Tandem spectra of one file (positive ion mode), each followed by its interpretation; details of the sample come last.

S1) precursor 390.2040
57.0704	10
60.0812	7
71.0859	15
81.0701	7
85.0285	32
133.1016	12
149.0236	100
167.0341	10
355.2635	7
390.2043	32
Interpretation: Formula candidates: C18H33NO6P+ (95% of fragment height). Fragments with one fitting formula: 133.1016 C10H13+, 85.0285 C4H5O2+, 81.0701 C6H9+, 71.0859 C5H11+, 60.0812 C3H10N+, 57.0704 C4H9+. Often a marker: 85.0285 (the acylcarnitine marker); isomers are possible. Observed at 233 s.

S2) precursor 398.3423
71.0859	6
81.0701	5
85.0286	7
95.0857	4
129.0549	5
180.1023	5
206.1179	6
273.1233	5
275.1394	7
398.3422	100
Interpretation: Fragments with one fitting formula: 129.0549 C6H9O3+, 95.0857 C7H11+, 85.0286 C4H5O2+, 81.0701 C6H9+, 71.0859 C5H11+. Observed at 198 s.

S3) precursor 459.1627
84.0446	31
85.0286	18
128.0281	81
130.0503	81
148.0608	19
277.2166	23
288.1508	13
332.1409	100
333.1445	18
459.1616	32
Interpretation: Fragments with one fitting formula: 148.0608 C5H10NO4+, 130.0503 C5H8NO3+, 85.0286 C4H5O2+, 84.0446 C4H6NO+. Often a marker: 84.0446 (glutamate or glutamine fragment); isomers are possible. Observed at 206 s.

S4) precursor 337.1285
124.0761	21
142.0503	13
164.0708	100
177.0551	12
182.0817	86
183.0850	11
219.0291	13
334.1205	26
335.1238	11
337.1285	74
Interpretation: Fragments with one fitting formula: 142.0503 C6H8NO3+, 124.0761 C7H10NO+. Observed at 182 s.

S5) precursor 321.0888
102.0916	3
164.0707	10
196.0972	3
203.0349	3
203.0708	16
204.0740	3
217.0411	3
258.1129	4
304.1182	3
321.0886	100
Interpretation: Fragments with one fitting formula: 102.0916 C5H12NO+. Observed at 194 s.

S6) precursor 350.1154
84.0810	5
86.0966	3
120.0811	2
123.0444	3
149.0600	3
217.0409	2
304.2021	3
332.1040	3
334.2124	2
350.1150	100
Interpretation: Fragments with one fitting formula: 123.0444 C7H7O2+, 120.0811 C8H10N+, 86.0966 C5H12N+, 84.0810 C5H10N+. Often a marker: 120.0811 (phenylalanine immonium), 86.0966 (leucine or isoleucine immonium), 84.0810 (lysine or pipecolate immonium); isomers are possible. Observed at 179 s.

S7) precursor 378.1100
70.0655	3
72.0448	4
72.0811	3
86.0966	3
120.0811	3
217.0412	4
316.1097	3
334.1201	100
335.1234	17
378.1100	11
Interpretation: Formula candidates: C15H21N3NaO5S+ (84% of fragment height). Losses from the precursor: CO2 to 334.1201. Observed at 185 s.

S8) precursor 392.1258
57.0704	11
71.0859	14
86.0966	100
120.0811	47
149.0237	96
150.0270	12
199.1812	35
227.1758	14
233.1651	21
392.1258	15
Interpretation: Formula candidates: C16H23N3NaO5S+ (89% of fragment height). Fragments with one fitting formula: 120.0811 C8H10N+, 86.0966 C5H12N+, 71.0859 C5H11+, 57.0704 C4H9+. Often a marker: 120.0811 (phenylalanine immonium), 86.0966 (leucine or isoleucine immonium); isomers are possible. Observed at 187 s.

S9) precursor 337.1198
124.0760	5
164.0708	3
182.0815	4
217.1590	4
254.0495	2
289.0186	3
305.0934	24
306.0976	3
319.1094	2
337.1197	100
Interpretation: Formula candidates: C14H22N2NaO4S+ (79% of fragment height). Losses from the precursor: CH4O to 305.0934. Fragments with one fitting formula: 124.0760 C7H10NO+. Observed at 191 s.

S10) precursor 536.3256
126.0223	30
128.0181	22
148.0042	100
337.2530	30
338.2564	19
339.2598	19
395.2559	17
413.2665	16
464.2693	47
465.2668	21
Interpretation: No annotation. Observed at 218 s.

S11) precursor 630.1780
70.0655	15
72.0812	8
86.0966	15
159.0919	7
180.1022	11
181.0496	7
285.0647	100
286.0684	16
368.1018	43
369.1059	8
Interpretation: Fragments with one fitting formula: 159.0919 C10H11N2+, 86.0966 C5H12N+, 72.0812 C4H10N+, 70.0655 C4H8N+. Observed at 189 s.

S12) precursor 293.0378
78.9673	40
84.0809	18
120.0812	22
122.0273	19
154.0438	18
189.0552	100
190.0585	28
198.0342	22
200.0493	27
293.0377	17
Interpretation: Fragments with one fitting formula: 84.0809 C5H10N+. Often a marker: 84.0809 (lysine or pipecolate immonium); isomers are possible. Observed at 166 s.

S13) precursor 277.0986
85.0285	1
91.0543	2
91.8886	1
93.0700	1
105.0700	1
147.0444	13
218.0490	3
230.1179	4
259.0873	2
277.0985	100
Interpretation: Losses from the precursor: H2O to 259.0873. Fragments with one fitting formula: 105.0700 C8H9+, 93.0700 C7H9+, 91.0543 C7H7+, 85.0285 C4H5O2+. Observed at 209 s.

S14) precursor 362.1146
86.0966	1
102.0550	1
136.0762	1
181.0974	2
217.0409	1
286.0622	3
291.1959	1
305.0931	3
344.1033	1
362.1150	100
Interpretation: Formula candidates: C20H16N3O4+ (86% of fragment height). Losses from the precursor: H2O to 344.1033. Fragments with one fitting formula: 136.0762 C8H10NO+, 102.0550 C4H8NO2+, 86.0966 C5H12N+. Often a marker: 136.0762 (tyrosine immonium), 86.0966 (leucine or isoleucine immonium); isomers are possible. Observed at 183 s.

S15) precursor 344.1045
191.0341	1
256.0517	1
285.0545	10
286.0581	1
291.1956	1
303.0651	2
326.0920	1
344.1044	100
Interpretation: Formula candidates: C18H19NO4P+ (70% of fragment height); C20H14N3O3+ (72% of fragment height). Top candidate: [M+H]+ of C18H18NO4P. Observed at 201 s.

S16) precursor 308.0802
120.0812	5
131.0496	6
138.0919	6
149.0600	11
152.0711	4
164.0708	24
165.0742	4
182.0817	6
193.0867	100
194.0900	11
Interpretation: Formula candidates: C14H15ClN3O3+ (84% of fragment height). Fragments with one fitting formula: 138.0919 C8H12NO+. Observed at 169 s.

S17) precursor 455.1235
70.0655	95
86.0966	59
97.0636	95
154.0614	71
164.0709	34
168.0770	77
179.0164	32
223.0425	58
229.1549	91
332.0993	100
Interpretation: Formula candidates: C18H23N4O8S+ (100% of fragment height). Top candidate: [M+H]+ of C18H22N4O8S. If C18H23N4O8S+: fragments: 223.0425 C11H11O3S+, 179.0164 C9H7O2S+, 168.0770 C7H10N3O2+, 164.0709 C9H10NO2+, 154.0614 C6H8N3O2+, 86.0966 C5H12N+, 70.0655 C4H8N+. Observed at 176 s.

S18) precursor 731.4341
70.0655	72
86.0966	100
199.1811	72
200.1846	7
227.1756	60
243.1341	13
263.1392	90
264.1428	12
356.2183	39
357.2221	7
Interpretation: Fragments with one fitting formula: 86.0966 C5H12N+, 70.0655 C4H8N+. Often a marker: 86.0966 (leucine or isoleucine immonium), 70.0655 (proline immonium); isomers are possible. Observed at 210 s.

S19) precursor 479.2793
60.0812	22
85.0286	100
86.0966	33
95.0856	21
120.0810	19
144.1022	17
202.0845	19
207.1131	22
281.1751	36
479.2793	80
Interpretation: Fragments with one fitting formula: 144.1022 C7H14NO2+, 120.0810 C8H10N+, 95.0856 C7H11+, 86.0966 C5H12N+, 85.0286 C4H5O2+, 60.0812 C3H10N+. Often a marker: 120.0810 (phenylalanine immonium), 86.0966 (leucine or isoleucine immonium), 85.0286 (the acylcarnitine marker); isomers are possible. Observed at 185 s.

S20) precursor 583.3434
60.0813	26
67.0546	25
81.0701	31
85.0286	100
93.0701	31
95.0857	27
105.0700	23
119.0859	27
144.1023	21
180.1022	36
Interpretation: Formula candidates: C26H51N2O12+ (100% of fragment height). Fragments with one fitting formula: 144.1023 C7H14NO2+, 119.0859 C9H11+, 105.0700 C8H9+, 95.0857 C7H11+, 93.0701 C7H9+, 85.0286 C4H5O2+, 81.0701 C6H9+, 67.0546 C5H7+, 60.0813 C3H10N+. Often a marker: 85.0286 (the acylcarnitine marker); isomers are possible. Observed at 211 s.

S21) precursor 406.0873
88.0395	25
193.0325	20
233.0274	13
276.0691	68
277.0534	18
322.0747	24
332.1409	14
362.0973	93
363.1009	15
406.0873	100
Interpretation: Losses from the precursor: CO2 to 362.0973. Fragments with one fitting formula: 88.0395 C3H6NO2+. Observed at 196 s.

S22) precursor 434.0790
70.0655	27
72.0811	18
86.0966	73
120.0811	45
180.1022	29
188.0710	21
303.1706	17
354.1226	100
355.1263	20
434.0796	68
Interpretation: Formula candidates: C16H21ClN3O7S+ (91% of fragment height). Losses from the precursor: SO3 to 354.1226. Fragments with one fitting formula: 120.0811 C8H10N+, 86.0966 C5H12N+, 72.0811 C4H10N+, 70.0655 C4H8N+. Often a marker: 120.0811 (phenylalanine immonium), 86.0966 (leucine or isoleucine immonium), 70.0655 (proline immonium); isomers are possible. Observed at 176 s.

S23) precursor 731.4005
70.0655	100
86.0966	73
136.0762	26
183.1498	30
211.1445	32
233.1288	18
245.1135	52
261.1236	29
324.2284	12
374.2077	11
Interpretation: Fragments with one fitting formula: 136.0762 C8H10NO+, 86.0966 C5H12N+, 70.0655 C4H8N+. Often a marker: 136.0762 (tyrosine immonium), 86.0966 (leucine or isoleucine immonium), 70.0655 (proline immonium); isomers are possible. Observed at 173 s.

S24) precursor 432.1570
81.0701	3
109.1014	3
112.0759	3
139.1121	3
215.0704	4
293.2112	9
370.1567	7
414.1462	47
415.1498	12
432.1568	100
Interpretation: Tentatively O=C(O)CCC(=O)N1CCN(c2cc3c(cc2F)c(=O)c(C(=O)O)cn3C2CC2)CC1 (C21H22FN3O6, [M+H]+). Likely class: Quinolines and derivatives. A better scan would help confirm this. Confidence 0.58. Observed at 206 s.
Annotated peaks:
- 81.0701 C6H9+
- 109.1014 C8H13+
- 112.0759 C6H10NO+
- 139.1121 C9H15O+
- 215.0704 C13H11O3+
- 370.1567 C20H21FN3O3+ loss of CH2O3
- 414.1462 C21H21FN3O5+ loss of H2O
- 432.1568 precursor
Structure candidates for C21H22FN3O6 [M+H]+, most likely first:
- 58% O=C(O)CCC(=O)N1CCN(c2cc3c(cc2F)c(=O)c(C(=O)O)cn3C2CC2)CC1
- 42% something else

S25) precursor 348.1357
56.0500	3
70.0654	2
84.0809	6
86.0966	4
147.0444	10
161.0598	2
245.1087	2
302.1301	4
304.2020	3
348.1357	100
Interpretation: Formula candidates: C17H19FN3O4+ (91% of fragment height); C20H18N3O3+ (87% of fragment height); C18H23NO4P+ (79% of fragment height). Top candidate: [M+H]+ of C17H18FN3O4. If C17H19FN3O4+: main product ions: 302.1301 C16H17FN3O2+, 245.1087 C14H14FN2O+, 161.0598 C10H9O2+, 147.0444 C9H7O2+, 86.0966 C5H12N+, 84.0809 C5H10N+, 70.0654 C4H8N+, 56.0500 C3H6N+. Losses from the precursor: CH2O2 to 302.1301. Observed at 177 s.

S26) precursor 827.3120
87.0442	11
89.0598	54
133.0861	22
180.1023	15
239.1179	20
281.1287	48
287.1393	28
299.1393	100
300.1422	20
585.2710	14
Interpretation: Fragments with one fitting formula: 133.0861 C6H13O3+, 89.0598 C4H9O2+, 87.0442 C4H7O2+. Often a marker: 133.0861 (polyethylene glycol unit), 89.0598 (polyethylene glycol unit); isomers are possible. Observed at 194 s.

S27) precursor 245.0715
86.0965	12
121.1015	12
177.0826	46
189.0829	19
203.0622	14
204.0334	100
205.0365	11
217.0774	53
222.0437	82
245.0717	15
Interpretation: Losses from the precursor: CO to 217.0774, C2H2O to 203.0622. Fragments with one fitting formula: 86.0965 C5H12N+. Observed at 188 s.

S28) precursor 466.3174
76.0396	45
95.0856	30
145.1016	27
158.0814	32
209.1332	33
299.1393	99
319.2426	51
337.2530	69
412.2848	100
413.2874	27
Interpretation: Tentatively glycocholic acid, CC(CCC(=O)NCC(=O)O)C1CCC2C3C(O)CC4CC(O)CCC4(C)C3CC(O)C12C (C26H43NO6, [M+H]+). Likely class: Steroids and steroid derivatives. Confidence 0.52. Observed at 208 s.
Annotated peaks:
- 76.0396 C2H6NO2+
- 95.0856 C7H11+
- 145.1016 C11H13+
- 158.0814 C7H12NO3+
- 209.1332 C16H17+
- 319.2426 C24H31+
- 337.2530 C24H33O+
- 412.2848 C26H38NO3+ loss of 3 H2O
Structure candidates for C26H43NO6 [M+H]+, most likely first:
- 52% glycocholic acid, CC(CCC(=O)NCC(=O)O)C1CCC2C3C(O)CC4CC(O)CCC4(C)C3CC(O)C12C
- 7% CC(CCC(=O)NCC(=O)O)C1CCC2C3(O)CCC4CC(O)CCC4(C)C3CC(O)C12C
- 6% glycohyocholic acid, CC(CCC(=O)NCC(=O)O)C1CCC2C3C(O)C(O)C4CC(O)CCC4(C)C3CCC12C
- 35% something else

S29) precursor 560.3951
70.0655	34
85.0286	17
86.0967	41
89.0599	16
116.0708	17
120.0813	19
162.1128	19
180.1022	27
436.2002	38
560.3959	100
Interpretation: Fragments with one fitting formula: 162.1128 C7H16NO3+, 120.0813 C8H10N+, 116.0708 C5H10NO2+, 89.0599 C4H9O2+, 86.0967 C5H12N+, 85.0286 C4H5O2+, 70.0655 C4H8N+. Often a marker: 120.0813 (phenylalanine immonium), 89.0599 (polyethylene glycol unit), 86.0967 (leucine or isoleucine immonium); isomers are possible. Observed at 199 s.

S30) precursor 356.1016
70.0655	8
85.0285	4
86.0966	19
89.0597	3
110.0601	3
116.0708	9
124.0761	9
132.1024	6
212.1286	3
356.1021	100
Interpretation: Formula candidates: C12H22NO9S+ (84% of fragment height). If C12H22NO9S+: main product ions: 212.1286 C11H18NO3+, 132.1024 C6H14NO2+, 124.0761 C7H10NO+, 116.0708 C5H10NO2+, 110.0601 C6H8NO+, 89.0597 C4H9O2+, 86.0966 C5H12N+, 85.0285 C4H5O2+, 70.0655 C4H8N+. Observed at 183 s.

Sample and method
Source: Homo sapiens
Mass spectrometer: Q Exactive
Preparation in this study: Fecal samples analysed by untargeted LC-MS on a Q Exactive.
Sample: clinical group: inflammatory bowel disease; material: feces
Project: IBD Stool Samples Metabolomics
